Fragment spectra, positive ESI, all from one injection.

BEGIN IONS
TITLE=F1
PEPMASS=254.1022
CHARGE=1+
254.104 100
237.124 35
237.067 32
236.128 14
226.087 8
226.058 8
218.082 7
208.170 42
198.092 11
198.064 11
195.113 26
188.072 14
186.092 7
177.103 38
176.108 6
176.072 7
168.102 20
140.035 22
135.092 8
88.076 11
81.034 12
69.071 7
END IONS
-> Best ion formula, uncertain: C12H16NO5+. This ion alone may not settle the call. It comes off at 758 s.

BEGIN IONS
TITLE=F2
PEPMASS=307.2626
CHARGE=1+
289.180 14
205.123 43
197.061 9
191.107 7
188.108 58
163.076 10
149.060 6
123.117 8 C9H15+
121.102 6 C9H13+
121.065 80 C8H9O+
111.081 100 C7H11O+
109.102 8 C8H13+
95.086 11 C7H11+
95.050 6 C6H7O+
93.070 6 C7H9+
85.066 10 C5H9O+
83.086 7 C6H11+
83.050 6 C5H7O+
81.071 12 C6H9+
69.071 10 C5H9+
67.055 8 C5H7+
55.055 6 C4H7+
END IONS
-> Ion C20H35O2+, likely [M+H]+ of C20H34O2; structure open. It comes off at 757 s.

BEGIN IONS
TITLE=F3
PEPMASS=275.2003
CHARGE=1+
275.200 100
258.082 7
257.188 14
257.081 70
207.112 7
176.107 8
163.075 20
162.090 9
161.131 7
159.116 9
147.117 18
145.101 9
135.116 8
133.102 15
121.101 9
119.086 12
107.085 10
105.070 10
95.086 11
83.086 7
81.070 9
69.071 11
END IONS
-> Fragments with one fitting formula: 147.117 C11H15+, 133.102 C10H13+, 119.086 C9H11+, 105.070 C8H9+, 95.086 C7H11+, 83.086 C6H11+, 81.070 C6H9+, 69.071 C5H9+. No confident formula. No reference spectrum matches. It comes off at 759 s.

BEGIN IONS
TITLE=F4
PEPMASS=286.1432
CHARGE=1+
269.083 4
268.265 5
268.121 13
258.150 4 C16H20NO2+ (loss of CO)
245.132 11
245.080 4
244.133 100 C15H18NO2+ (loss of C2H2O)
244.099 11 C14H14NO3+ (loss of C3H6)
241.085 3
240.140 23 C16H18NO+ (loss of CH2O2)
240.102 17 C15H14NO2+ (loss of C2H6O)
230.248 10
216.102 4 C13H14NO2+ (loss of C4H6O)
213.091 3
212.056 13
208.098 3
198.128 19 C14H16N+ (loss of C3H4O3)
120.081 5 C8H10N+
91.055 4 C7H7+
70.066 4 C4H8N+
69.071 3
57.071 4
END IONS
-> Ion C17H20NO3+, likely [M+H]+ of C17H19NO3; structure open. It comes off at 761 s.

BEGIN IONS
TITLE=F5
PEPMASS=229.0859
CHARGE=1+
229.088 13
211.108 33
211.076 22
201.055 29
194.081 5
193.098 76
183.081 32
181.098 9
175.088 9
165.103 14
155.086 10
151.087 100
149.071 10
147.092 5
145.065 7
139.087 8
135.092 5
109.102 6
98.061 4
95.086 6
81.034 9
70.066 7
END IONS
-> Best ion formula, uncertain: C14H13O3+. It comes off at 761 s.

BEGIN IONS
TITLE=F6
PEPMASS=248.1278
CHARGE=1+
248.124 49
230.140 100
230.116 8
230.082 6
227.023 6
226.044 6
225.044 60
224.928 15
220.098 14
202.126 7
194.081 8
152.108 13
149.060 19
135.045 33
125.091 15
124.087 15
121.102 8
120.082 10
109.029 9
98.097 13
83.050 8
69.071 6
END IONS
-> Best ion formula, uncertain: C14H18NO3+. This ion alone may not settle the call. It comes off at 760 s.

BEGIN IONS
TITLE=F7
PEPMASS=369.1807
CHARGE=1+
323.181 43
295.181 26 C19H23N2O+ (loss of C2H2O3)
243.211 26
215.181 29
210.092 38 C14H12NO+
189.164 22 C14H21+
175.149 38 C13H19+
161.133 73 C12H17+
149.133 31 C11H17+
147.117 100 C11H15+
135.117 59 C10H15+
133.102 24 C10H13+
130.087 48 C6H12NO2+
123.117 30 C9H15+
121.102 23 C9H13+
114.092 29 C6H12NO+
109.102 62 C8H13+
97.102 25 C7H13+
95.086 57 C7H11+
83.086 32 C6H11+
81.071 44 C6H9+
57.071 22 C4H9+
END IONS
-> Best ion formula, uncertain: C21H25N2O4+. The call may need more than this one scan. It comes off at 760 s.
Ranked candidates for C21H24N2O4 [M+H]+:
- NC(CCCCNC(=O)OCC1c2ccccc2-c2ccccc21)C(=O)O, p=16%
- Fmoc-Lys-OH, NCCCCC(NC(=O)OCC1c2ccccc2-c2ccccc21)C(=O)O, p=12%
- other, p=72%

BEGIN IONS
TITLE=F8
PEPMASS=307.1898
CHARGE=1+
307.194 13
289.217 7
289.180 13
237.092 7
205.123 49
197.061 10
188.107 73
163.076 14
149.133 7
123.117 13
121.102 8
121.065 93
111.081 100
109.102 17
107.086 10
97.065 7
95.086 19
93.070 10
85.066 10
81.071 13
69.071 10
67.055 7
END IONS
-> Precursor loses H2O to 289.180. Fragments with one fitting formula: 149.133 C11H17+, 123.117 C9H15+, 121.102 C9H13+, 121.065 C8H9O+, 111.081 C7H11O+, 109.102 C8H13+, 107.086 C8H11+, 97.065 C6H9O+, 95.086 C7H11+, 93.070 C7H9+, 85.066 C5H9O+, 69.071 C5H9+, 67.055 C5H7+. No confident formula. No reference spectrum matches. It comes off at 758 s.

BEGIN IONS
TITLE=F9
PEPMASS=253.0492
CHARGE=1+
253.051 100 C15H9O4+ (precursor)
225.092 5
225.056 24 C14H9O3+ (loss of CO)
209.061 3 C14H9O2+ (loss of CO2)
208.170 7
206.082 2
198.064 2
197.096 4
197.060 37 C13H9O2+ (loss of C2O2)
193.099 3
188.071 4
181.066 5 C13H9O+ (loss of C2O3)
169.065 11 C12H9O+ (loss of C3O3)
141.070 2
140.035 4
95.086 2
86.097 2
81.070 4
81.034 4
71.086 2
69.071 3
57.071 2
END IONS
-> Ion C15H9O4+, likely [M+H]+ of C15H8O4; structure open. It comes off at 757 s.

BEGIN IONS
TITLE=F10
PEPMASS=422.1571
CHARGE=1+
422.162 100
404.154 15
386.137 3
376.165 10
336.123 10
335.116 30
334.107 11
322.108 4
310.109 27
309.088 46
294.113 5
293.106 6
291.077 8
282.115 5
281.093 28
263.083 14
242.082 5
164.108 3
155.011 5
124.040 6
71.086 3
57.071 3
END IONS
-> Fragments with one fitting formula: 164.108 C10H14NO+, 124.040 C6H6NO2+, 71.086 C5H11+, 57.071 C4H9+. No confident formula. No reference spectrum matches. It comes off at 761 s.

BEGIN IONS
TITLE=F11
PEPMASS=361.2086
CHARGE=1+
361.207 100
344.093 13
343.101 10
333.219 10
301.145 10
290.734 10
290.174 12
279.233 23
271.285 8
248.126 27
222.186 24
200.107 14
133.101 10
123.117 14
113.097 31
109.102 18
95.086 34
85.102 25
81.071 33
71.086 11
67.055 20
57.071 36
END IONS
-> Fragments with one fitting formula: 123.117 C9H15+, 113.097 C7H13O+, 109.102 C8H13+, 95.086 C7H11+, 85.102 C6H13+, 81.071 C6H9+, 71.086 C5H11+, 67.055 C5H7+. No confident formula. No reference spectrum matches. It comes off at 761 s.

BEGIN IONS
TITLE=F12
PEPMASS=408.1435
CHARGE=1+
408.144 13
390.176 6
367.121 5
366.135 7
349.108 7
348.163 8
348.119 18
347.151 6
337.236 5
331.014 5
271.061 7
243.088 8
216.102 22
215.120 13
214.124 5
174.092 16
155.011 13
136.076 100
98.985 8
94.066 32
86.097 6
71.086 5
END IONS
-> Fragments with one fitting formula: 136.076 C8H10NO+, 94.066 C6H8N+, 86.097 C5H12N+. No confident formula. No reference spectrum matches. It comes off at 757 s.

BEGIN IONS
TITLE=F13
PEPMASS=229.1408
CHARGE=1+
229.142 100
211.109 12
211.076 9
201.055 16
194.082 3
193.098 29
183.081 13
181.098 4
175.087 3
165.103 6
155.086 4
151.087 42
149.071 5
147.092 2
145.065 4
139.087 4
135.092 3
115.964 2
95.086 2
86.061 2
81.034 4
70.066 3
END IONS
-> Fragments with one fitting formula: 135.092 C8H11N2+. No confident formula. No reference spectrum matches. It comes off at 760 s.

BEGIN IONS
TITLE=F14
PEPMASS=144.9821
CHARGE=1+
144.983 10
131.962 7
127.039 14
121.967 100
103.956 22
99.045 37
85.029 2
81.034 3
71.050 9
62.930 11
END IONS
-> Reads as inorganic or metal-containing ion. It comes off at 760 s.

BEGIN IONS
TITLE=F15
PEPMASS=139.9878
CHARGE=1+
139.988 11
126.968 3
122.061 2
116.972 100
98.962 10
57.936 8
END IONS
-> Reads as inorganic or metal-containing ion. It comes off at 760 s.

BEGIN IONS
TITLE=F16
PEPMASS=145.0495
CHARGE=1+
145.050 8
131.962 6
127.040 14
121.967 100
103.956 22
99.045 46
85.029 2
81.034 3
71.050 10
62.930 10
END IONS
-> Composition C6H9O4+; not identified further. Some main peaks are unassigned, so the spectrum may be mixed. It comes off at 759 s.

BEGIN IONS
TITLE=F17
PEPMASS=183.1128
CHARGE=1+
183.113 100 C9H15N2O2+ (precursor)
165.103 77 C9H13N2O+ (loss of H2O)
159.970 4
141.984 15
141.959 12
139.087 4 C7H11N2O+ (loss of C2H4O)
135.092 13 C8H11N2+ (loss of CH4O2)
131.975 2
123.092 7 C7H11N2+ (loss of C2H4O2)
118.968 21
113.964 18
100.958 3
97.969 5
72.938 5
END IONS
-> Best ion formula, uncertain: C9H15N2O2+. It comes off at 759 s.

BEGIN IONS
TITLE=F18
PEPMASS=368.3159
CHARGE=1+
368.316 99 C22H42NO3+ (precursor)
350.305 21
332.295 15 C22H38NO+ (loss of 2 H2O)
322.145 52
266.082 32
215.180 14
175.149 18 C13H19+
161.133 43 C12H17+
149.133 14 C11H17+
147.117 47 C11H15+
135.117 34 C10H15+
130.087 100 C6H12NO2+
123.118 15 C9H15+
121.101 14 C9H13+
114.092 64 C6H12NO+
112.076 27 C6H10NO+
109.102 29 C8H13+
97.102 14 C7H13+
95.086 33 C7H11+
83.086 17 C6H11+
81.071 26 C6H9+
57.071 13 C4H9+
END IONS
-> Ion C22H42NO3+, likely [M+H]+ of C22H41NO3; structure open. It comes off at 757 s.

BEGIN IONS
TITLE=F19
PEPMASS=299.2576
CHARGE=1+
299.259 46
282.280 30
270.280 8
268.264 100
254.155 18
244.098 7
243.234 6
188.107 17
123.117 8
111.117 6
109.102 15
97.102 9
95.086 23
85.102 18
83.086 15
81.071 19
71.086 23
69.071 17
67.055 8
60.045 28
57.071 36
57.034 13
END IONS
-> Best ion formula, uncertain: C18H35O3+. It comes off at 761 s.

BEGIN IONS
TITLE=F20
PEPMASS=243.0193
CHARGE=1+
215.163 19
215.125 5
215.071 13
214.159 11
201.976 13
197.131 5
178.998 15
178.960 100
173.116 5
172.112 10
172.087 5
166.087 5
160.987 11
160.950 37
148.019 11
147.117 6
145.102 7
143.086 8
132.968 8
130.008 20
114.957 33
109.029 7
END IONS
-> No confident formula. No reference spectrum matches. It comes off at 757 s.

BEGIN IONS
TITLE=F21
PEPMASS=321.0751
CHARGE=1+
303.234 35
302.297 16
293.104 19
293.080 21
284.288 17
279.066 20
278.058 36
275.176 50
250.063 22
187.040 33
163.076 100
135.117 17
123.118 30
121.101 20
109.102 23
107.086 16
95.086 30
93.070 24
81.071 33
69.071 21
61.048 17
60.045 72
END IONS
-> Precursor loses C2H2O to 279.066. Fragments with one fitting formula: 135.117 C10H15+, 123.118 C9H15+, 121.101 C9H13+, 109.102 C8H13+, 107.086 C8H11+, 95.086 C7H11+, 93.070 C7H9+, 81.071 C6H9+, 69.071 C5H9+. No confident formula. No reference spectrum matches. It comes off at 759 s.

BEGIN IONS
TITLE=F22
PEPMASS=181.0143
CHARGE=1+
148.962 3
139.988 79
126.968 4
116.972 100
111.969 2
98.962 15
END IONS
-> Reads as inorganic or metal-containing ion. It comes off at 760 s.

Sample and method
Source given for the study: cereal vinegar sediment (food)
Mass spectrometer: Q Exactive HF-X
This injection: material: cereal vinegar sediment; extract: 80% methanol; method: positive mode, HSS T3, Q Exactive HF-X
Data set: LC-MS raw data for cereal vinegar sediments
Keywords: cereal vinegar sediment, LC-MS
MassIVE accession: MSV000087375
